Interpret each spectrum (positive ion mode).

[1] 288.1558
>50%:
198.068, 213.090 [C14H13O2+]
15-50%:
154.072, 155.084 [C12H11+], 168.059, 169.063 [C12H9O+], 174.106, 181.064, 182.072, 183.045, 184.099, 187.072, 199.072, 231.106
<15%:
74.035, 132.059, 135.930, 141.066, 152.062, 153.077, 159.094, 168.080 [C12H10N+], 170.080 [C8H12NO3+], 171.083, 173.057 [C11H9O2+], 178.079, 195.010, 195.080 [C14H11O+], 198.926, 199.044, 201.056 [C12H9O3+], 209.091, 217.102 [C17H13+], 225.086, 225.107, 226.116
Result: [M+H]+ of C17H21NO3; best candidate, uncertain: galanthamine, COc1ccc2c3c1OC1CC(O)C=CC31CCN(C)C2. (p = 0.57). RT 112 s.
Ranked candidates for C17H21NO3 [M+H]+: 0.57 galanthamine, COc1ccc2c3c1OC1CC(O)C=CC31CCN(C)C2; 0.43 none of these

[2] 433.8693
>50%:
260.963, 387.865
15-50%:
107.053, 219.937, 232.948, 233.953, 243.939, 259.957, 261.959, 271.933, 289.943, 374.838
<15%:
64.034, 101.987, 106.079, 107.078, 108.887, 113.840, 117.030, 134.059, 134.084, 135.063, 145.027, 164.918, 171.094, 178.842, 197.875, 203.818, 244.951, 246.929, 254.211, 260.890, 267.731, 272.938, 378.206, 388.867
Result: Reads as inorganic or metal-containing ion. This scan alone may not settle the call. (p = 0.76). RT 173 s.

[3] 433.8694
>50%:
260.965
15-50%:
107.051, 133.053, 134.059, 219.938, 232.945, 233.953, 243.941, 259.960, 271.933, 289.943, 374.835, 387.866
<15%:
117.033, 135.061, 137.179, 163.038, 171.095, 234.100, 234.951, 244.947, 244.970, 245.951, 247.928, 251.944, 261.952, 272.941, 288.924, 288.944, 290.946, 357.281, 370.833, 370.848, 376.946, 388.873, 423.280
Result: Reads as inorganic or metal-containing ion. (p = 0.80). RT 175 s.

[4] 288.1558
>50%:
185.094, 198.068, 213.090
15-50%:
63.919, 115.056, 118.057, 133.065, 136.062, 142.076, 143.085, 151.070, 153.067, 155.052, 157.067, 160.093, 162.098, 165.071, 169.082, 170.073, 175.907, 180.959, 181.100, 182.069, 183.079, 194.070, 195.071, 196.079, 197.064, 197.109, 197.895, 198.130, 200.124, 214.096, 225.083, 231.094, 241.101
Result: Ion formula probably C17H22NO3+. Much of the strong signal is not assigned to this ion. RT 111 s.

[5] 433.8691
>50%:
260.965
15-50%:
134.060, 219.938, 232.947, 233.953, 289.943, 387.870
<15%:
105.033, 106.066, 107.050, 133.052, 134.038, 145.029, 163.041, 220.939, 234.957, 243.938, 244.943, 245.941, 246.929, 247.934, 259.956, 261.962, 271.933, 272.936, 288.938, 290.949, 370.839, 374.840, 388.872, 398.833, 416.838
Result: Reads as inorganic or metal-containing ion. (p = 0.80). RT 183 s.

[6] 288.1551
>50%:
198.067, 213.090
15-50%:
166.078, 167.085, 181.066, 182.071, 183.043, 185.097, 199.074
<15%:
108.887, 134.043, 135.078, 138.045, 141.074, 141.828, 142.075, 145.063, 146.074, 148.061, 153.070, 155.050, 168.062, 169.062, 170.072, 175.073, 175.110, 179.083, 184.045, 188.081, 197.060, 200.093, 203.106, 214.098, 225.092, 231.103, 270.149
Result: Likely calcium adduct ion: CaC11H29O4Na+. (p = 0.64). RT 126 s.

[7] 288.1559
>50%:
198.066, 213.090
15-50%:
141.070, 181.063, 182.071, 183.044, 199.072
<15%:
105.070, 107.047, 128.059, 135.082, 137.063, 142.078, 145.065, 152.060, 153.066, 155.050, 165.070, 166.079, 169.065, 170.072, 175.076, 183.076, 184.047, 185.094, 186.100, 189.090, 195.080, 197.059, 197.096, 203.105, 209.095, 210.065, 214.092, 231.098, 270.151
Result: Likely calcium adduct ion: CaC11H29O4Na+. (p = 0.64). RT 139 s.

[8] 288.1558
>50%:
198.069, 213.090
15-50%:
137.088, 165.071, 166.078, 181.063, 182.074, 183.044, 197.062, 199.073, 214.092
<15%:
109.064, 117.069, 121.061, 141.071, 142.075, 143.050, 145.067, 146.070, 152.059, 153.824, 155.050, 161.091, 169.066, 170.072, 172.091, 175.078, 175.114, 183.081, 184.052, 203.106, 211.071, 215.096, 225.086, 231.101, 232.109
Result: Likely calcium adduct ion: CaC11H29O4Na+. (p = 0.64). RT 128 s.

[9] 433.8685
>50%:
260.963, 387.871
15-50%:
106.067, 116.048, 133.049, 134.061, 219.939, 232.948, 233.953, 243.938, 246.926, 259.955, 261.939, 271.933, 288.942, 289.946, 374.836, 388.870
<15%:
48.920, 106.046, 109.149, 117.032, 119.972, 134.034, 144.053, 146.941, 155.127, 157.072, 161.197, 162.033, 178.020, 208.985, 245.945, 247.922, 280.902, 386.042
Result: Reads as inorganic or metal-containing ion. This scan alone may not settle the call. (p = 0.76). RT 165 s.

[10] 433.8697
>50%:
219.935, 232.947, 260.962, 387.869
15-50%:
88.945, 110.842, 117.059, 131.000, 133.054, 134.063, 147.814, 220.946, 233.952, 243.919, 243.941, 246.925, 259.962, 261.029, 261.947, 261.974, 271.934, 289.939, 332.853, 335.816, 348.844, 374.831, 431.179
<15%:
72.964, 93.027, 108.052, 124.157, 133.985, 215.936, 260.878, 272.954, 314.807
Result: Reads as inorganic or metal-containing ion. This scan alone may not settle the call. (p = 0.77). RT 162 s.

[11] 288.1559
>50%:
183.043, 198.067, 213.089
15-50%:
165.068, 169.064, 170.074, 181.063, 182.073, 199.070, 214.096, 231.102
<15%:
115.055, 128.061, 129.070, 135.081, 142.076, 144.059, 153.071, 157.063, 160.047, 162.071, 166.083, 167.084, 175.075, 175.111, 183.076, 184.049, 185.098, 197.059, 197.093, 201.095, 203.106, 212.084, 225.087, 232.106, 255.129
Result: Likely calcium adduct ion: CaC11H29O4Na+. (p = 0.64). RT 138 s.

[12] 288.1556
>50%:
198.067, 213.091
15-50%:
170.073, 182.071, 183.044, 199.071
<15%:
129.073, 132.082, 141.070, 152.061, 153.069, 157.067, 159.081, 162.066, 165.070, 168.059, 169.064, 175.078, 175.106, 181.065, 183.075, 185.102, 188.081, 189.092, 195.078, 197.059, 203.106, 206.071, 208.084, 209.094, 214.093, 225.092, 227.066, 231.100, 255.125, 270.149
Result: Likely calcium adduct ion: CaC11H29O4Na+. (p = 0.64). RT 141 s.

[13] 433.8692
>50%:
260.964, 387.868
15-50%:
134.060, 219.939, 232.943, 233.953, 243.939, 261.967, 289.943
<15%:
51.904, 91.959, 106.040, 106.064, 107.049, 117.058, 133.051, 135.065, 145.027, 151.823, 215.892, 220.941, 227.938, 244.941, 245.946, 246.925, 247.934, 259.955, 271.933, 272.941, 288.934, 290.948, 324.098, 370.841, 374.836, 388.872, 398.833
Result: Reads as inorganic or metal-containing ion. (p = 0.80). RT 181 s.

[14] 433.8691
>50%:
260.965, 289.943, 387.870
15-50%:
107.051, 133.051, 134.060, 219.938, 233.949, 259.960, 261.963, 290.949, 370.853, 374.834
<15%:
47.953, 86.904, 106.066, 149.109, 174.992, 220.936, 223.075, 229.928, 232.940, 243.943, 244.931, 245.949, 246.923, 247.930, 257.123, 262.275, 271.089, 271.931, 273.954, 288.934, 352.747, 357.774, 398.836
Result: Reads as inorganic or metal-containing ion. (p = 0.80). RT 174 s.

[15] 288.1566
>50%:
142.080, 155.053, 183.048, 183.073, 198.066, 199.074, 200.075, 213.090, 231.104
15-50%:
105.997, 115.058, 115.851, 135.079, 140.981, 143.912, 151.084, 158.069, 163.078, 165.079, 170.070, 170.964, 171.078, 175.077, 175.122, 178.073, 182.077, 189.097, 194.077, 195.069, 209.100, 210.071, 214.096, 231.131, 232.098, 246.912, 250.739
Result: Ion formula probably C17H22NO3+. Much of the strong signal is not assigned to this ion. RT 94 s.

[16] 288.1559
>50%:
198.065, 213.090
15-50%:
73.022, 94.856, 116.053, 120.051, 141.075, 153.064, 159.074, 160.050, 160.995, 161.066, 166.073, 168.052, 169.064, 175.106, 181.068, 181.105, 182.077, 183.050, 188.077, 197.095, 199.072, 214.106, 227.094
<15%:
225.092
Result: [M+H]+ of C17H21NO3; best candidate, uncertain: galanthamine, COc1ccc2c3c1OC1CC(O)C=CC31CCN(C)C2. Much of the strong signal is not assigned to this ion. RT 76 s.

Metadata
Acquired on: maXis
Preparation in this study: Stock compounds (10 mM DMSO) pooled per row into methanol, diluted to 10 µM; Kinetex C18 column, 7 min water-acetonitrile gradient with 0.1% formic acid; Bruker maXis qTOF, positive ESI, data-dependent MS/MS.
This injection: dose: 10 µM; run type: standard; extract: methanol
Dataset: NIH Pharmacologically Active Library
